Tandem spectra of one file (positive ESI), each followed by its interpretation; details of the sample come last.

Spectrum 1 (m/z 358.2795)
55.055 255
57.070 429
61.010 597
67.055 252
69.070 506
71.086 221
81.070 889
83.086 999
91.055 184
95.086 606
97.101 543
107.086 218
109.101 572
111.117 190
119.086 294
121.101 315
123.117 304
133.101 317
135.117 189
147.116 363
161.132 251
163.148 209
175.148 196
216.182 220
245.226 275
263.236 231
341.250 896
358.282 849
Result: By mass alone: 147.116 C11H15+, 135.117 C10H15+, 133.101 C10H13+, 123.117 C9H15+, 121.101 C9H13+, 119.086 C9H11+, 111.117 C8H15+, 109.101 C8H13+, 107.086 C8H11+, 97.101 C7H13+, 95.086 C7H11+, 91.055 C7H7+, 83.086 C6H11+, 81.070 C6H9+, 71.086 C5H11+, 69.070 C5H9+, 57.070 C4H9+, 55.055 C4H7+.

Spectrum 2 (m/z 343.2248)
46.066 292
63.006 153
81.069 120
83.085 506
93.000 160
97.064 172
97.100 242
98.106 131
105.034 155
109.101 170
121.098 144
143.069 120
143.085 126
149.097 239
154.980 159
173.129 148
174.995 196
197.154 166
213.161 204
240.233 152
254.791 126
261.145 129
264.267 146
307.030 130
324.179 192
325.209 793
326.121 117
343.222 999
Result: Tentative composition C20H32NaO3+.

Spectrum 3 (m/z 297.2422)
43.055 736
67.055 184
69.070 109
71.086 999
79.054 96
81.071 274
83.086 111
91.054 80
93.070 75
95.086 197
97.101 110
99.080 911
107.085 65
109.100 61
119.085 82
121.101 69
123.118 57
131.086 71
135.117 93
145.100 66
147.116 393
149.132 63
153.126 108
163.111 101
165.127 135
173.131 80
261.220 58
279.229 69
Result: Ion C18H33O3+, likely [M+H]+ of C18H32O3; structure open. Class: Fatty Acyls.
Annotated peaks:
  261.220 C18H29O+ (2 H2O lost)
  165.127 C11H17O+ (C7H16O2 lost)
  163.111 C11H15O+ (C7H18O2 lost)
  153.126 C10H17O+ (C8H16O2 lost)
  149.132 C11H17+ (C7H16O3 lost)
  147.116 C11H15+ (C7H18O3 lost)
  135.117 C10H15+ (C8H18O3 lost)
  131.086 C10H11+ (C8H22O3 lost)
  121.101 C9H13+ (C9H20O3 lost)
  119.085 C9H11+ (C9H22O3 lost)
  109.100 C8H13+ (C10H20O3 lost)
  107.085 C8H11+ (C10H22O3 lost)
  99.080 C6H11O+ (C12H22O2 lost)
  97.101 C7H13+
  95.086 C7H11+
  93.070 C7H9+
  91.054 C7H7+
  81.071 C6H9+
  79.054 C6H7+
  71.086 C5H11+
  69.070 C5H9+
  67.055 C5H7+
  43.055 C3H7+

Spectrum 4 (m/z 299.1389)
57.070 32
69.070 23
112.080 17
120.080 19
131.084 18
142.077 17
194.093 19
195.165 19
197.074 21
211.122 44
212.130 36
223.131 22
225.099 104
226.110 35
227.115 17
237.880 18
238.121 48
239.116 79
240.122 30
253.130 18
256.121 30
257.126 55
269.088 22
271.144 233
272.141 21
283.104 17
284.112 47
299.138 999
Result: Tentative composition C17H19N2O3+.

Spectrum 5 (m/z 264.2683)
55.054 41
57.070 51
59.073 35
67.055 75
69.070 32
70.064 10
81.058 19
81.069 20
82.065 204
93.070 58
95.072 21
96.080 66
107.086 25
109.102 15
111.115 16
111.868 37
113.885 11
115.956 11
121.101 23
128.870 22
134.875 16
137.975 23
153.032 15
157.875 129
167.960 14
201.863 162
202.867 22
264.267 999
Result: Tentative composition C18H34N+.
Annotated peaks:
  264.267 C18H34N+ precursor
  121.101 C9H13+ (C9H21N lost)
  96.080 C6H10N+ (C12H24 lost)
  93.070 C7H9+ (C11H25N lost)
  82.065 C5H8N+ (C13H26 lost)
  81.069 C6H9+ (C12H25N lost)
  70.064 C4H8N+ (C14H26 lost)
  69.070 C5H9+ (C13H25N lost)
  67.055 C5H7+ (C13H27N lost)
  57.070 C4H9+
  55.054 C4H7+

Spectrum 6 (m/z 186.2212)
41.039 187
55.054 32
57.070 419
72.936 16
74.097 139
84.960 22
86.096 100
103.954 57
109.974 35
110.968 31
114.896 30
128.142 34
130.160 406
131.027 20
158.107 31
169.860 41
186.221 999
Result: Tentative composition C12H28N+. The call may need more than this one scan.
Annotated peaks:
  186.221 C12H28N+ precursor
  86.096 C5H12N+ (C7H16 lost)
  57.070 C4H9+ (C8H19N lost)
  55.054 C4H7+ (C8H21N lost)
  41.039 C3H5+ (C9H23N lost)

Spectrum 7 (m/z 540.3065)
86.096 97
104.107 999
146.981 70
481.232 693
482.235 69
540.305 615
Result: Ion C26H48NNaO7P+, likely [M+Na]+ of C26H48NO7P; structure open. Class: Glycerophospholipids.
Annotated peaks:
  540.305 C26H48NNaO7P+ precursor
  481.232 C23H39NaO7P+ (C3H9N lost)
  146.981 C2H5NaO4P+
  104.107 C5H14NO+
  86.096 C5H12N+

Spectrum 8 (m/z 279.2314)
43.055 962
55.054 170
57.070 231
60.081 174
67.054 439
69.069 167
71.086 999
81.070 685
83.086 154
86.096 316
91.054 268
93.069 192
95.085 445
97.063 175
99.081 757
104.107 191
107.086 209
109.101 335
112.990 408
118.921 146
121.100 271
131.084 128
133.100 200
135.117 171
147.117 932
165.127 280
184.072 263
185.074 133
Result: By mass alone: 147.117 C11H15+, 133.100 C10H13+, 109.101 C8H13+, 107.086 C8H11+, 99.081 C6H11O+, 95.085 C7H11+, 93.069 C7H9+, 91.054 C7H7+, 86.096 C5H12N+, 83.086 C6H11+, 81.070 C6H9+, 71.086 C5H11+, 67.054 C5H7+, 57.070 C4H9+, 55.054 C4H7+, 43.055 C3H7+.

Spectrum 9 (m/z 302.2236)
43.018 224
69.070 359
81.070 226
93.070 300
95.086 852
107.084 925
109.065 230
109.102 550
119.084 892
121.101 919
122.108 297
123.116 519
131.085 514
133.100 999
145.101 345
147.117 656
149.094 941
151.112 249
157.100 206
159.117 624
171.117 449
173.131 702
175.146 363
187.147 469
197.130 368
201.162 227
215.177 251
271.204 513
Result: By mass alone: 171.117 C13H15+, 159.117 C12H15+, 151.112 C10H15O+, 147.117 C11H15+, 145.101 C11H13+, 133.100 C10H13+, 131.085 C10H11+, 123.116 C9H15+, 121.101 C9H13+, 109.065 C7H9O+, 95.086 C7H11+, 93.070 C7H9+, 81.070 C6H9+, 69.070 C5H9+, 43.018 C2H3O+.

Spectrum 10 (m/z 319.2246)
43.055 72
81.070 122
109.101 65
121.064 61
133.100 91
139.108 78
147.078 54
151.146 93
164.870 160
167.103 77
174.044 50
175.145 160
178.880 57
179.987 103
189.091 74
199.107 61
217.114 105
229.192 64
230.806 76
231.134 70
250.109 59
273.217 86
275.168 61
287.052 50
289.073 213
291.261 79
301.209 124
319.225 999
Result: By mass alone: 109.101 C8H13+, 81.070 C6H9+, 43.055 C3H7+.

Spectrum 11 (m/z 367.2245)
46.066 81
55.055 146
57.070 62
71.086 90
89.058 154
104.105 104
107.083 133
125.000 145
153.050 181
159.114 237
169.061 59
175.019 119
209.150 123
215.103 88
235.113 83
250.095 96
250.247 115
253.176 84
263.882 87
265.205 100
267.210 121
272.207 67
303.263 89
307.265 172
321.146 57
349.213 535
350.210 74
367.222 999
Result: Tentative composition C22H32NaO3+.

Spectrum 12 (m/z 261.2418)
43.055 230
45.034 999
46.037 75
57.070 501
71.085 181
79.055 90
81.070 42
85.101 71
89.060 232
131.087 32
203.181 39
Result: [M+H]+ of C15H32O3; probably 2-(2-undecoxyethoxy)ethanol, CCCCCCCCCCCOCCOCCO or a near isomer.
Annotated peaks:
  85.101 C6H13+ (C9H20O3 lost)
  81.070 C6H9+ (C9H24O3 lost)
  79.055 C6H7+ (C9H26O3 lost)
  71.085 C5H11+ (C10H22O3 lost)
  57.070 C4H9+
  45.034 C2H5O+
  43.055 C3H7+
Possible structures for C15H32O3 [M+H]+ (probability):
  0.72 2-(2-undecoxyethoxy)ethanol, CCCCCCCCCCCOCCOCCO
  0.28 none of these

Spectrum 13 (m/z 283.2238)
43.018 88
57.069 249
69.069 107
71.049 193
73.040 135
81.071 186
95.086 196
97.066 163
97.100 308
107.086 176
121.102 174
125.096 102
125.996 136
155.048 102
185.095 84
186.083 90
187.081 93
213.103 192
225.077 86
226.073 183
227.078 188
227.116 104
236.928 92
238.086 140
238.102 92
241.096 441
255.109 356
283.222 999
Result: By mass alone: 73.040 C2H5N2O+, 71.049 C4H7O+, 57.069 C4H9+, 43.018 C2H3O+.

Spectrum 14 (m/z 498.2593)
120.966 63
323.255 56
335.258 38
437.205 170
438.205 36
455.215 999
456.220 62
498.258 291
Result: Tentatively the lipid LPE 18:3 (C23H42NO7P, [M+Na]+).
Annotated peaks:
  498.258 C23H42NNaO7P+ precursor
  455.215 C21H37NaO7P+ (C2H5N lost)
  437.205 C21H35NaO6P+ (C2H7NO lost)
  323.255 C18H36NaO3+ (C5H6NO4P lost)

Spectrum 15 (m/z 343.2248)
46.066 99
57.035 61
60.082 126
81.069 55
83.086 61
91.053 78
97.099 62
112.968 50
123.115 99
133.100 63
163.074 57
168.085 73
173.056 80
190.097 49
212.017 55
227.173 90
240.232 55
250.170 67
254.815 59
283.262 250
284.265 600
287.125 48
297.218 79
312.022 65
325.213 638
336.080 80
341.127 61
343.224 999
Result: Tentative composition C20H32NaO3+.

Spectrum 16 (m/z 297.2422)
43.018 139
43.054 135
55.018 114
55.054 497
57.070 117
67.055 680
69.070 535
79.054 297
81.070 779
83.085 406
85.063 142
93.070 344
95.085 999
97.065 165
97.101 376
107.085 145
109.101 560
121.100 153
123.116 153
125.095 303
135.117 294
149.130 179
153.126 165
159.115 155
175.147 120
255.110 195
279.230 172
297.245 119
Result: Tentatively the lipid FA 18:1;O2 (C18H34O4, [M+H-H2O]+).
Annotated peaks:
  297.245 C18H33O3+ precursor
  279.230 C18H31O2+ (H2O lost)
  135.117 C10H15+ (C8H18O3 lost)
  125.095 C8H13O+ (C10H20O2 lost)
  123.116 C9H15+ (C9H18O3 lost)
  121.100 C9H13+ (C9H20O3 lost)
  109.101 C8H13+ (C10H20O3 lost)
  107.085 C8H11+ (C10H22O3 lost)
  97.101 C7H13+
  97.065 C6H9O+
  95.085 C7H11+
  93.070 C7H9+
  83.085 C6H11+
  81.070 C6H9+
  79.054 C6H7+
  69.070 C5H9+
  67.055 C5H7+
  57.070 C4H9+
  55.054 C4H7+
  55.018 C3H3O+
  43.054 C3H7+
  43.018 C2H3O+

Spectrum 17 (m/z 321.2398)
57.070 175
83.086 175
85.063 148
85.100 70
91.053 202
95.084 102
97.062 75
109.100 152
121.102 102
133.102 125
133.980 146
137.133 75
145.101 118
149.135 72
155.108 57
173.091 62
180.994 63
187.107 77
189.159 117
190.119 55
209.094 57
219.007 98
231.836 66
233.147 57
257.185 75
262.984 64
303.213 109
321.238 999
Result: By mass alone: 145.101 C11H13+, 137.133 C10H17+, 109.100 C8H13+, 91.053 C7H7+, 57.070 C4H9+.

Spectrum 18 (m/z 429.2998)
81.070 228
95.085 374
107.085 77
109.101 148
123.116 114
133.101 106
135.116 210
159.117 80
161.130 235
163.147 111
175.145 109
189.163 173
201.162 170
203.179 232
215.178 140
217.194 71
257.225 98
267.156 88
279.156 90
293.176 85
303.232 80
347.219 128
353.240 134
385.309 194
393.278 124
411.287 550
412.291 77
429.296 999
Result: Precursor loses 2 H2O to 393.278, CO2 to 385.309. By mass alone: 163.147 C12H19+, 159.117 C12H15+, 135.116 C10H15+, 133.101 C10H13+, 123.116 C9H15+, 109.101 C8H13+, 107.085 C8H11+, 95.085 C7H11+, 81.070 C6H9+.

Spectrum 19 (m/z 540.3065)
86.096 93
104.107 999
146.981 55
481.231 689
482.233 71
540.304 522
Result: Ion C26H48NNaO7P+, likely [M+Na]+ of C26H48NO7P; structure open. Class: Glycerophospholipids.
Annotated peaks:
  540.304 C26H48NNaO7P+ precursor
  481.231 C23H39NaO7P+ (C3H9N lost)
  146.981 C2H5NaO4P+
  104.107 C5H14NO+
  86.096 C5H12N+

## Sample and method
Organism: Homo sapiens
MS platform: 6545 Q-TOF LC/MS
Title: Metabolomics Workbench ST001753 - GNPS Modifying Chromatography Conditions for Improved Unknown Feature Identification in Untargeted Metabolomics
